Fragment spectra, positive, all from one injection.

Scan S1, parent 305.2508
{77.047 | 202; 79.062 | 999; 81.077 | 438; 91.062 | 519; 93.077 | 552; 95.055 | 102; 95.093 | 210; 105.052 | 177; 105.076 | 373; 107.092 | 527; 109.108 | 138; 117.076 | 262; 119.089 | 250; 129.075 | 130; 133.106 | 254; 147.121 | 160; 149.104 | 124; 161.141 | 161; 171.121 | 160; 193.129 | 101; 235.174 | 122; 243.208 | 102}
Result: Unknown. Observed at 3.9 min.

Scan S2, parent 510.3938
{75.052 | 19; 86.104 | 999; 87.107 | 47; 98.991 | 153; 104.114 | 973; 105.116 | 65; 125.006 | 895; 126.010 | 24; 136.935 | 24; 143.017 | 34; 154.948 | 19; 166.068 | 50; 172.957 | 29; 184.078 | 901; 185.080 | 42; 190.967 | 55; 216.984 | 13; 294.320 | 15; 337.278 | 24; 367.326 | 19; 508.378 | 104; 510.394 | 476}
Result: Composition C26H57NO6P+; not identified further. Much of the strong signal is not assigned to this ion. Observed at 3.3 min.

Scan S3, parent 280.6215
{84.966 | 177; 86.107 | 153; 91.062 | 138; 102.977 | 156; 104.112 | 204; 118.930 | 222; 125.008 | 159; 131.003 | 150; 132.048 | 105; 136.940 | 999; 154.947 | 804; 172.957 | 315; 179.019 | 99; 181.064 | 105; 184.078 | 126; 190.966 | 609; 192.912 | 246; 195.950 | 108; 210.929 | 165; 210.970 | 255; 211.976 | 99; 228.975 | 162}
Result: Likely inorganic or metal-containing ion. Confidence 0.80. Observed at 3.4 min.

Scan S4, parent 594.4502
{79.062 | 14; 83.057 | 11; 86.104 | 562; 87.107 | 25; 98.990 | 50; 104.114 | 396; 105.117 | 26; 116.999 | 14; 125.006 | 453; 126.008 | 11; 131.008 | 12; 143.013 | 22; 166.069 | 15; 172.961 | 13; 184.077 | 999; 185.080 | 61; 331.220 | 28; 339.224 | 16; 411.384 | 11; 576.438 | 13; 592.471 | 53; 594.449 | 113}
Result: Ion formula probably C31H65NO7P+. This scan alone may not settle the call. Much of the strong signal is not assigned to this ion. Observed at 4.2 min.

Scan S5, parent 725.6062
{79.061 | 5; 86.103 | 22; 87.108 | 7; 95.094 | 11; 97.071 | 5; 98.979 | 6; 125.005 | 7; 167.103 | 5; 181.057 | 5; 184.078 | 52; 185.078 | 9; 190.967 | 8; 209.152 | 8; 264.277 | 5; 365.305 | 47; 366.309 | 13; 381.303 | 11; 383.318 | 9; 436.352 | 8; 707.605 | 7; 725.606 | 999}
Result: Ion formula probably C45H82NaO5+. Observed at 4.1 min.

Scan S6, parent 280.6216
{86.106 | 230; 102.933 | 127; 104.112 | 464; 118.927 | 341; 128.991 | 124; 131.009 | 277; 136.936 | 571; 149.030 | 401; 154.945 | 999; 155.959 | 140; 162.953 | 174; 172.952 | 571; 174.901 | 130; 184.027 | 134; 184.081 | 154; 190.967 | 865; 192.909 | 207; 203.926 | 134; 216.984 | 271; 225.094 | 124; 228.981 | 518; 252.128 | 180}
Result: Likely inorganic or metal-containing ion. This scan alone may not settle the call. Confidence 0.78. Observed at 3.5 min.

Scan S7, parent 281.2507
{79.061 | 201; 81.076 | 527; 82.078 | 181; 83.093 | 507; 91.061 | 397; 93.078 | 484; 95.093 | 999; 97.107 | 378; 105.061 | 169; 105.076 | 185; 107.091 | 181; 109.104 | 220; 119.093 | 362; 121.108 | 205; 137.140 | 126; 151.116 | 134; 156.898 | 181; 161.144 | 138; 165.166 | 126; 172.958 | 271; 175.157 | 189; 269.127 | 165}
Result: Not annotated. Observed at 3.9 min.

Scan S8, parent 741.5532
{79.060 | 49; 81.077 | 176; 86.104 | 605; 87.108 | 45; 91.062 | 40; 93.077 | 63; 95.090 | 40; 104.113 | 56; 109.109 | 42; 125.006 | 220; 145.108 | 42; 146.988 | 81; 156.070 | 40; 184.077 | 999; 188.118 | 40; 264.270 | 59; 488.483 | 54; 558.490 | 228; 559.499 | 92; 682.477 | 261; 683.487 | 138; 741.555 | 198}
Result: Ion formula probably C39H79N2NaO7P+. Confidence 0.58. Observed at 4.8 min.
Fragment ions: 184.077 C12H10NO+ | 264.270 C18H34N+ | 682.477 C36H70NNaO7P+ (loss of C3H9N) | 741.555 C39H79N2NaO7P+ precursor

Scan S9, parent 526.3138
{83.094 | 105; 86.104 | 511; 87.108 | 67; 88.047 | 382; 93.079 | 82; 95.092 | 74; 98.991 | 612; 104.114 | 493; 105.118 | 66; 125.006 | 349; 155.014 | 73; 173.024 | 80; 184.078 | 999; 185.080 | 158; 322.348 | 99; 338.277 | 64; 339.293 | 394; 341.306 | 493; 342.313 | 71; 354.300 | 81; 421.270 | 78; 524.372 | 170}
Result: Composition C24H49NO9P+; not identified further. Much of the strong signal is not assigned to this ion. Observed at 3.7 min.

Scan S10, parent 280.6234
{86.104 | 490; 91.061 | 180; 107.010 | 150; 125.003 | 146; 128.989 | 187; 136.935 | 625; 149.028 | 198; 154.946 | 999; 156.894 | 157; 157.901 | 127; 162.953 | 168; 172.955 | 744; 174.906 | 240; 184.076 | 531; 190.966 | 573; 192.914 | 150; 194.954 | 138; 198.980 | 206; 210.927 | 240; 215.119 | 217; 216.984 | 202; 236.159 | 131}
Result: Likely inorganic or metal-containing ion. This scan alone may not settle the call. Confidence 0.78. Observed at 3.5 min.

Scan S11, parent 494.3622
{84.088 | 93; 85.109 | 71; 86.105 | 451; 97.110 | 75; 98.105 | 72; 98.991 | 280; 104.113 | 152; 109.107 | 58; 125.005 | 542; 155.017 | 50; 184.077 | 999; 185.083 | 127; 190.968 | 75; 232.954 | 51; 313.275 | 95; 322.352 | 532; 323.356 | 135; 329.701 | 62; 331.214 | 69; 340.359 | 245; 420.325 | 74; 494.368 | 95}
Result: C25H53NO6P+; most likely C25H52NO6P as [M+H]+. No structure assigned. Observed at 3.7 min.

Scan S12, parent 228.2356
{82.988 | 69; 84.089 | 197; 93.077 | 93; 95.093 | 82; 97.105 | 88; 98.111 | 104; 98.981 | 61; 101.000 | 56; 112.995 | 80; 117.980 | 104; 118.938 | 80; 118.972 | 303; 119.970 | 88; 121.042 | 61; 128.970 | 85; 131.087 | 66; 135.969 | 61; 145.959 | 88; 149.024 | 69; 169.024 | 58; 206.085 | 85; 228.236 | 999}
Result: Unknown. Observed at 3.9 min.

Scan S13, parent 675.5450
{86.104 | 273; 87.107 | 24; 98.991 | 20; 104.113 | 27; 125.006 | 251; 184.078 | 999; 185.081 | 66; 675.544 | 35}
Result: Lipid SM 32:1;O2 (C37H75N2O6P, [M+H]+); chains and positions are not fixed. This scan alone may not settle the call. Confidence 0.92. Observed at 4.5 min.
Fragment ions: 184.078 C12H10NO+ | 675.544 C37H76N2O6P+ precursor

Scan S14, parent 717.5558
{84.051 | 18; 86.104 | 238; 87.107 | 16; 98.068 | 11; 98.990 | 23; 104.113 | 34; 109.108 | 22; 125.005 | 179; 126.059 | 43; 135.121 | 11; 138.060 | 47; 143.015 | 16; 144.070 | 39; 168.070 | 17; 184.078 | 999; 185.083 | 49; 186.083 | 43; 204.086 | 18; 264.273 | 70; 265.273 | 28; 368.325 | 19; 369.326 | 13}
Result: Ion formula probably C39H78N2O7P+. Observed at 4.5 min.
Fragment ions: 184.078 C12H10NO+

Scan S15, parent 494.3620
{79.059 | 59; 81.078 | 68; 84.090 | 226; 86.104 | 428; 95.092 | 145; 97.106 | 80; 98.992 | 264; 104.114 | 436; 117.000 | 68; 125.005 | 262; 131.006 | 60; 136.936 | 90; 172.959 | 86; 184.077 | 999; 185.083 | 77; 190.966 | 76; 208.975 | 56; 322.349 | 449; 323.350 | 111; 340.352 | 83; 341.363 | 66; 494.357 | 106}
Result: Ion formula probably C25H53NO6P+. Much of the strong signal is not assigned to this ion. Observed at 3.7 min.

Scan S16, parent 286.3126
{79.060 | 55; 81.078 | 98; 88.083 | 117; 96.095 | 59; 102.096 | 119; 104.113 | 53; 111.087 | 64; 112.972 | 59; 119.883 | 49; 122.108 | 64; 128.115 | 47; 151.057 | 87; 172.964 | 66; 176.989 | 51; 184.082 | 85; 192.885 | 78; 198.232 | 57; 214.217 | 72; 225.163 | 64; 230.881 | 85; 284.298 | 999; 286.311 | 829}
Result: Formula candidates: C18H40NO+, score 0.10. Observed at 4.2 min.

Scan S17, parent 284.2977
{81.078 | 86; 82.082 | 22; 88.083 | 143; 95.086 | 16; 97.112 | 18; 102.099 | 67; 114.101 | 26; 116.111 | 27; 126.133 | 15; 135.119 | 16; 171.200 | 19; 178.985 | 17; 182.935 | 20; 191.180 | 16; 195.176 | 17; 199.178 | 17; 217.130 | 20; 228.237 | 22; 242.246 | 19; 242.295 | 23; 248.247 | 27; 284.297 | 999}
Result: Mass differences fit C4H8 to 228.237. Observed at 4.2 min.

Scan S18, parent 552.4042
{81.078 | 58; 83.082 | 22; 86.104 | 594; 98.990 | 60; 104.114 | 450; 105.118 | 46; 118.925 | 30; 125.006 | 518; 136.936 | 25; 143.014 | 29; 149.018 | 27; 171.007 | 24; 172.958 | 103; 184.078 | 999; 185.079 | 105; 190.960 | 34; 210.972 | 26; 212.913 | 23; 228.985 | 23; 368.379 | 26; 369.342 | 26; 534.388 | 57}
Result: Composition C28H59NO7P+; not identified further. Much of the strong signal is not assigned to this ion. Observed at 3.6 min.

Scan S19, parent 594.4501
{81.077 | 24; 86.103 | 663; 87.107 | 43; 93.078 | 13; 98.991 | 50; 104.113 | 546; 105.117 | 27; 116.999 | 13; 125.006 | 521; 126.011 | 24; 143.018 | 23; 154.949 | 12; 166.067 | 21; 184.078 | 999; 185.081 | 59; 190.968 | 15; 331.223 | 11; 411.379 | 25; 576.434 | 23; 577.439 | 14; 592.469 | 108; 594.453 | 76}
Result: Ion formula probably C31H65NO7P+. This scan alone may not settle the call. Much of the strong signal is not assigned to this ion. Observed at 4.2 min.

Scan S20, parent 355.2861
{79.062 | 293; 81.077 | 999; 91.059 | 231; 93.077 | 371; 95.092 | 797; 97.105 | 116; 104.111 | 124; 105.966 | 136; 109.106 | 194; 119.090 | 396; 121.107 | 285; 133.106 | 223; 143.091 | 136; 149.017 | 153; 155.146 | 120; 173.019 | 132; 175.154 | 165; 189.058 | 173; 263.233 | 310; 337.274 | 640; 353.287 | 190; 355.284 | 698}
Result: Ion formula probably C21H39O4+. This scan alone may not settle the call. Much of the strong signal is not assigned to this ion. Observed at 3.6 min.

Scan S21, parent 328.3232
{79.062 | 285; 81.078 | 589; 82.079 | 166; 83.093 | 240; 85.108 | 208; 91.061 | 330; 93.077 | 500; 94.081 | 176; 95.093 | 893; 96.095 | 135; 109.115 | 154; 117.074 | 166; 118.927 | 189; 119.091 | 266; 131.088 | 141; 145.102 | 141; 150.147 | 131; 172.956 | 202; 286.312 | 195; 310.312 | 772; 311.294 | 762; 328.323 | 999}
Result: Ion formula probably C20H42NO2+. This scan alone may not settle the call. Observed at 3.9 min.

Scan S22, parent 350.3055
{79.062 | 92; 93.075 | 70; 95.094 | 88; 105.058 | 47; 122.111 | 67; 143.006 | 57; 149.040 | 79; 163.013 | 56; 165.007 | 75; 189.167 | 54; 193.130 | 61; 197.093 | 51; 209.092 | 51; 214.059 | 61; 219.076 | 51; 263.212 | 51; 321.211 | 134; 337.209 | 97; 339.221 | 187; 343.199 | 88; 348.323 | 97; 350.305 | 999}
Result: Ion formula probably C22H40NO2+. This scan alone may not settle the call. Observed at 3.9 min.

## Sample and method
Organism: Mus musculus
MS platform: impact
Sample: treatment: Leishmania major infection; time: 8 weeks post-infection; material: ear tissue, lesion site or matched center; extract: organic (dichloromethane:methanol 3:1)
Study: Leishmania major ear infection Apr 2017
Tags: cutaneous leishmaniasis, ear
